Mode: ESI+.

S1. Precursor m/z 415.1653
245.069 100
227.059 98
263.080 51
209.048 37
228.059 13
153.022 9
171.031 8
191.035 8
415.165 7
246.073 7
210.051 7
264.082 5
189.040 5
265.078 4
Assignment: Formula candidates: C25H23N2O4+, score 0.12; C17H27N4O6S+, score 0.09. RT = 235 s

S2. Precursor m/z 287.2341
184.169 100 C11H22NO+
185.173 13
127.112 12 C8H15O+
109.100 3
Assignment: Likely carboxymethyl-dimethyl-[3-(octanoylamino)propyl]azanium, CCCCCCCC(=O)NCCC[N+](C)(C)CC(=O)[O-] (C15H30N2O3, [M+H]+). RT = 244 s.
Possible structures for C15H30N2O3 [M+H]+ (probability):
carboxymethyl-dimethyl-[3-(octanoylamino)propyl]azanium, CCCCCCCC(=O)NCCC[N+](C)(C)CC(=O)[O-], p=82%
something else, p=18%

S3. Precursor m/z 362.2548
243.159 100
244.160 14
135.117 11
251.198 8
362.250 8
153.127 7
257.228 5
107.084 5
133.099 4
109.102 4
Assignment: Formula candidates: C18H36NO6+, score 0.33. Low-mass fragments fit 135.117 C10H15+. RT = 250 s

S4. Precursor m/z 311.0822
156.077 100 C6H10N3O2+
108.044 51 C6H6NO+
156.011 39 C6H6NO2S+
311.081 27 C12H15N4O4S+ precursor
245.104 16 C12H13N4O2+ (loss of H2O2S)
218.023 13 C6H8N3O4S+ (loss of C6H7N)
154.062 13 C6H8N3O2+
173.056 11 C6H9N2O4+
155.069 9
157.080 8
230.081 7
92.049 7 C6H6N+
141.055 6 C7H9O3+
127.050 5 C5H7N2O2+
Assignment: Likely Sulfadimethoxine, COc1cc(NS(=O)(=O)c2ccc(N)cc2)nc(OC)n1 (C12H14N4O4S, [M+H]+). Likely class: Benzene and substituted derivatives. RT = 261 s.
Possible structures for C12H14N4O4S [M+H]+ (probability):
Sulfadimethoxine, COc1cc(NS(=O)(=O)c2ccc(N)cc2)nc(OC)n1, p=78%
sulphamoprine, COc1cc(OC)nc(NS(=O)(=O)c2ccc(N)cc2)n1, p=9%
Sulfadoxine, COc1ncnc(NS(=O)(=O)c2ccc(N)cc2)c1OC, p=5%
something else, p=8%

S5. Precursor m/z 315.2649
212.201 100 C13H26NO+
155.142 13 C10H19O+
213.204 12
Assignment: Tentatively 2-[3-(decanoylamino)propyl-dimethylazaniumyl]acetate, CCCCCCCCCC(=O)NCCC[N+](C)(C)CC(=O)[O-] (C17H34N2O3, [M+H]+). RT = 304 s.
Possible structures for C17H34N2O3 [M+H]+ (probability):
2-[3-(decanoylamino)propyl-dimethylazaniumyl]acetate, CCCCCCCCCC(=O)NCCC[N+](C)(C)CC(=O)[O-], p=54%
something else, p=46%

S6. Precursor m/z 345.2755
240.232 100 C15H30NO+
226.215 65 C14H28NO+
241.235 20
227.219 9
183.175 5 C12H23O+
Assignment: Tentative composition C18H37N2O4+. RT = 353 s

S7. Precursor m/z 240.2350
240.233 100 C15H30NO+ precursor
183.173 16 C12H23O+ (loss of C3H7N)
109.100 5 C8H13+
165.166 3 C12H21+ (loss of C3H9NO)
95.085 3 C7H11+
114.093 3 C6H12NO+
155.008 2
Assignment: Likely formula C15H29NO ([M+H]+, ion C15H30NO+). RT = 355 s

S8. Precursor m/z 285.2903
240.232 100 C15H30NO+ (loss of C2H7N)
241.234 20
285.290 9 C17H37N2O+ precursor
183.175 5 C12H23O+
109.101 4 C8H13+
242.054 4
95.084 4 C7H11+
270.057 4
Assignment: Likely N-[3-(Dimethylamino)propyl]dodecanamide, CCCCCCCCCCCC(=O)NCCCN(C)C or a close isomer (C17H36N2O, [M+H]+). Likely class: Fatty Acyls. RT = 365 s.
Possible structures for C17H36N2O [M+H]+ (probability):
N-[3-(Dimethylamino)propyl]dodecanamide, CCCCCCCCCCCC(=O)NCCCN(C)C, p=90%
something else, p=10%

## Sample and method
Source given for the study: Homo sapiens
Mass spectrometer: maXis
Preparation in this study: Dust extracts analysed by reversed-phase LC on a Bruker maXis QTOF, positive mode data-dependent MS/MS, m/z 50-2000, 16 min gradient.
Sample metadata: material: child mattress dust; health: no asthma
Dataset: Mattress Dust
